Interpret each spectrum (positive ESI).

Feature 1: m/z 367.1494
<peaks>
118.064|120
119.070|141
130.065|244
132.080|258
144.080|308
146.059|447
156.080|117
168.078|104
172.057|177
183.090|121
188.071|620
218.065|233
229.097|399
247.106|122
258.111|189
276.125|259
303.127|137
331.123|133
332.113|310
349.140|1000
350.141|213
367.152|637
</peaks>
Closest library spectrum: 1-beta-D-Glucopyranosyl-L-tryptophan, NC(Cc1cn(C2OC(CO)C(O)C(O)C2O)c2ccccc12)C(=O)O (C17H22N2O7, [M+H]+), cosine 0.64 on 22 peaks; too weak to name it. Ranked ion formulas (unconfirmed): C17H23N2O7+ (79% of fragment height). The first would be C17H22N2O7 as [M+H]+. Under C17H23N2O7+: fragments: 349.140 C17H21N2O6+, 188.071 C11H10NO2+. Neutral losses: H2O to 349.140, H2O + NH3 to 332.113. Eluted at 2.3 min.

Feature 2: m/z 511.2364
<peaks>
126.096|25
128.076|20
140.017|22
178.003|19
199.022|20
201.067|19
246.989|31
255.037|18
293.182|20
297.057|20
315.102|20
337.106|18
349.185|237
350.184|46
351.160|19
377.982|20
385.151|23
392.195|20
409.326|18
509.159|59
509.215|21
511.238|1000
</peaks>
Likely formula C20H40O13 ([M+Na]+, ion C20H40NaO13+). This ion alone may not settle the call. Eluted at 2.5 min.

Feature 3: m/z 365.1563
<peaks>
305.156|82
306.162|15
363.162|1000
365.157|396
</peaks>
Tentative composition C14H30KO8+. This ion alone may not settle the call. Much of the strong signal is not assigned to this ion. Eluted at 2.7 min.

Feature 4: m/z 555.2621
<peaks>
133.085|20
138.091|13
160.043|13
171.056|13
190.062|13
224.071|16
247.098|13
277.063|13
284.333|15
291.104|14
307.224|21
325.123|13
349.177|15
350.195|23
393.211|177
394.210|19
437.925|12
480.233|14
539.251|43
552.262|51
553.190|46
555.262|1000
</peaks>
Likely formula C22H44O14 ([M+Na]+, ion C22H44NaO14+). This ion alone may not settle the call. Eluted at 2.7 min.

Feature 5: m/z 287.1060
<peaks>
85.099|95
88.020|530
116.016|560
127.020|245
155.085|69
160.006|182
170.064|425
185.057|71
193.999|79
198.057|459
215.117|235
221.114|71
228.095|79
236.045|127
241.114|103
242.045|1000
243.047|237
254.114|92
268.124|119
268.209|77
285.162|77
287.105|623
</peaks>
Fragments with one fitting formula: 155.085 C12H11+. Eluted at 2.2 min.

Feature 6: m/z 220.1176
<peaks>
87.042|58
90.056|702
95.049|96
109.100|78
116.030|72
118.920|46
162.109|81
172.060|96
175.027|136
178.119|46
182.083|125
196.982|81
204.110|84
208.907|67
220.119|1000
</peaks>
Likely formula C9H17NO5 ([M+H]+, ion C9H18NO5+). Eluted at 2.0 min.
Chance of each structure for C9H17NO5 [M+H]+: pantothenic acid, CC(C)(CO)C(O)C(=O)NCCC(=O)O (0.39) | something else (0.61)

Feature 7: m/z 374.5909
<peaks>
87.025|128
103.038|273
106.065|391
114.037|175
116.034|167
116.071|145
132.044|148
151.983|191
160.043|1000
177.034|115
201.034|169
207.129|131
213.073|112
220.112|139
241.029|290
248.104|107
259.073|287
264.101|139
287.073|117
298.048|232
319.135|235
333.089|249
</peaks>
Fragments with one fitting formula: 116.034 C4H6NO3+, 106.065 C7H8N+, 103.038 C4H7O3+. Eluted at 2.7 min.

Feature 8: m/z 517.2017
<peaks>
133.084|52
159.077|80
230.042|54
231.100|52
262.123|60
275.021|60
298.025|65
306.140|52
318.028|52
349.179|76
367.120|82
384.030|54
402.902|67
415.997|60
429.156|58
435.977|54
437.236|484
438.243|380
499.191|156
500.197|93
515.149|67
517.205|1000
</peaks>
Neutral losses: H2O to 499.191, HPO3 to 437.236. Eluted at 2.6 min.

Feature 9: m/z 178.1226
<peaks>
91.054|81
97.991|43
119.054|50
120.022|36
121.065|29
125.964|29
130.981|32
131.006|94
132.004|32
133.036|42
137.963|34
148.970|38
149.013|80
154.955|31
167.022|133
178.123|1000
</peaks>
Main product ions: 121.065 C8H9O+, 91.054 C7H7+. Tentative composition C11H16NO+. Eluted at 2.0 min.

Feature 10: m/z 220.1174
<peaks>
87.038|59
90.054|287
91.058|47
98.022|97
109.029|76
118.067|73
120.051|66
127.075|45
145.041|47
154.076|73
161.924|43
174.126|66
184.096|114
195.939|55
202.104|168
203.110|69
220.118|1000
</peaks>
Likely formula C9H17NO5 ([M+H]+, ion C9H18NO5+). Eluted at 2.1 min.

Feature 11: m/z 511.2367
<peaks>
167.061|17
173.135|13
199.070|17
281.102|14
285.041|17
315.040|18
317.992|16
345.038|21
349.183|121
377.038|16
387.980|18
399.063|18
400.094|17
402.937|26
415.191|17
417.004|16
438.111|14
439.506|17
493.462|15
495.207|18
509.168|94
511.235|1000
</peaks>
Tentative composition C20H40NaO13+. This ion alone may not settle the call. Eluted at 2.6 min.

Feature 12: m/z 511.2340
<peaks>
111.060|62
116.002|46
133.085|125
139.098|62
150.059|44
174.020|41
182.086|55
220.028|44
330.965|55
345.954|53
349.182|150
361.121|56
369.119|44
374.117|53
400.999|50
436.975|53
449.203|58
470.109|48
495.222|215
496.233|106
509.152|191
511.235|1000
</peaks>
Neutral losses: C6H10O5 to 349.182. Eluted at 2.6 min.

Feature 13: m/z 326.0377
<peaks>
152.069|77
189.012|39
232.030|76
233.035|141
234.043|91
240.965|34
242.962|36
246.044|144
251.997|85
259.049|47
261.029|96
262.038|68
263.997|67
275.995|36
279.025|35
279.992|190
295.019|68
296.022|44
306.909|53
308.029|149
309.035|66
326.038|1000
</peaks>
Main product ions: 262.038 C10H8N5O2S+, 246.044 C10H8N5OS+, 234.043 C9H8N5OS+. Tentative composition C11H12N5O3S2+. Eluted at 2.4 min.

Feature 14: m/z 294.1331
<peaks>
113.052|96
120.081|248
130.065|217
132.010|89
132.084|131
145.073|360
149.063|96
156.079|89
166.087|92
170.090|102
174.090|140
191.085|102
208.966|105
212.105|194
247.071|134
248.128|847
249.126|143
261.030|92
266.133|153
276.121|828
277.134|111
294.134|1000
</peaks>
Fragments: 276.121 C15H18NO4+, 248.128 C14H18NO3+, 174.090 C11H12NO+, 130.065 C9H8N+, 120.081 C8H10N+. Likely formula C15H19NO5 ([M+H]+, ion C15H20NO5+). Eluted at 2.3 min.

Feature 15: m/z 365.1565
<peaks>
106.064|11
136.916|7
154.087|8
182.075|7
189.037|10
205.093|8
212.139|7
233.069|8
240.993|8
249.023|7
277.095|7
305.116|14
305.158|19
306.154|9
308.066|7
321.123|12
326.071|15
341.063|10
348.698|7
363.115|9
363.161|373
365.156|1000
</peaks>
Tentative composition C14H30KO8+. This ion alone may not settle the call. Eluted at 2.6 min.

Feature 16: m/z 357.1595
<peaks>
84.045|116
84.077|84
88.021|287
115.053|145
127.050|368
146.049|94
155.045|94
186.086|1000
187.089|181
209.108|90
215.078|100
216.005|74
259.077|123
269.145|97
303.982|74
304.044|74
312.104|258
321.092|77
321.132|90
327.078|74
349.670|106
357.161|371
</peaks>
Tentative composition C23H21N2O2+. Much of the strong signal is not assigned to this ion. Eluted at 2.4 min.

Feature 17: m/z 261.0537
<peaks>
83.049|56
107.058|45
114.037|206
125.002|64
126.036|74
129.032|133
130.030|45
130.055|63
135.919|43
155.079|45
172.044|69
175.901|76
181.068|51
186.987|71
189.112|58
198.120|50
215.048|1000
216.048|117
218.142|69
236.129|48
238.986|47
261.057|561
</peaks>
Ranked ion formulas (unconfirmed): C9H13N2O5S+ (45% of fragment height). Neutral losses: CH2O2 to 215.048. Eluted at 2.6 min.

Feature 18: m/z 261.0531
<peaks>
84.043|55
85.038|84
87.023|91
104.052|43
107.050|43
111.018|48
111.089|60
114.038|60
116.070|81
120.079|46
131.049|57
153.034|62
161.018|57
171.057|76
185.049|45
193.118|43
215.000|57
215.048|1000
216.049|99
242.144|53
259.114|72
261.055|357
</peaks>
Ranked ion formulas (unconfirmed): C9H13N2O5S+ (60% of fragment height). The first would be C9H12N2O5S as [M+H]+. Neutral losses: CH2O2 to 215.048. Fragments with one fitting formula: 116.070 C5H10NO2+. Eluted at 2.6 min.

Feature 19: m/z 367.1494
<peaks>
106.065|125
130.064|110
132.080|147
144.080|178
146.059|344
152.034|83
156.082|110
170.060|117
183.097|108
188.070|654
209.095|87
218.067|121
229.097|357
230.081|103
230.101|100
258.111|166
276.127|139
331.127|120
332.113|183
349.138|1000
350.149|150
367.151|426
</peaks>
Assigned ions: 349.138 C17H21N2O6+, 332.113 C17H18NO6+, 229.097 C13H13N2O2+, 188.070 C11H10NO2+, 146.059 C9H8NO+, 144.080 C10H10N+. [M+H]+ of C17H22N2O7; probably 1-beta-D-Glucopyranosyl-L-tryptophan, NC(Cc1cn(C2OC(CO)C(O)C(O)C2O)c2ccccc12)C(=O)O or a near isomer. Eluted at 2.3 min.
Chance of each structure for C17H22N2O7 [M+H]+: Tryptophan 2-C-mannoside, NC(Cc1c(C2OC(CO)C(O)C(O)C2O)[nH]c2ccccc12)C(=O)O (0.30) | 1-beta-D-Glucopyranosyl-L-tryptophan, NC(Cc1cn(C2OC(CO)C(O)C(O)C2O)c2ccccc12)C(=O)O (0.22) | O=C(O)C1Cc2c([nH]c3ccccc23)C(C(O)C(O)C(O)C(O)CO)N1 (0.03) | something else (0.45)

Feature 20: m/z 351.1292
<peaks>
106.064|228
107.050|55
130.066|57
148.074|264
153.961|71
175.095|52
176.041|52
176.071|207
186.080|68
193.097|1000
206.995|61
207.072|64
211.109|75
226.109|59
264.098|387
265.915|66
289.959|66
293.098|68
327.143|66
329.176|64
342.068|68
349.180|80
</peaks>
Ranked ion formulas (unconfirmed): C15H19N4O6+ (59% of fragment height). Eluted at 2.2 min.

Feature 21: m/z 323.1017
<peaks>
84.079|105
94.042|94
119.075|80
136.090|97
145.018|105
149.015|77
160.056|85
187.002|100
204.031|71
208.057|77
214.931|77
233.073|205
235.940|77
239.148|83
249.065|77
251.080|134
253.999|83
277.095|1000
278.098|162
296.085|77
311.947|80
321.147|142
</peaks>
Tentatively CC(C)(C)c1onc(OCP(=O)(O)O)c1CC(N)C(=O)O (C11H19N2O7P, [M+H]+). A better scan would help confirm this. Eluted at 2.4 min.
Chance of each structure for C11H19N2O7P [M+H]+: CC(C)(C)c1onc(OCP(=O)(O)O)c1CC(N)C(=O)O (0.54) | something else (0.46)

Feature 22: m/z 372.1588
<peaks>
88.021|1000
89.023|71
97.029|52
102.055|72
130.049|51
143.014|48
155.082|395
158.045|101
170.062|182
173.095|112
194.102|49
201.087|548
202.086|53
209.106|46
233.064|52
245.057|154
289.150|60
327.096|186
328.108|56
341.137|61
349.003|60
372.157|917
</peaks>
Fragments with one fitting formula: 130.049 C5H8NO3+, 102.055 C4H8NO2+, 97.029 C5H5O2+. Eluted at 2.3 min.

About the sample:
Species: Homo sapiens
Instrument: maXis
Study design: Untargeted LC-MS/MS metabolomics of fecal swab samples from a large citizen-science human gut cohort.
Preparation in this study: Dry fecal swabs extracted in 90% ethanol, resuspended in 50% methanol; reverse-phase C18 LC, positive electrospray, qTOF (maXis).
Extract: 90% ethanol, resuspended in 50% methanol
Clinical group: unhealthy (not otherwise specified)
Material: feces
Title: AmericanGut3K dataset
Keywords: Fecal
Repository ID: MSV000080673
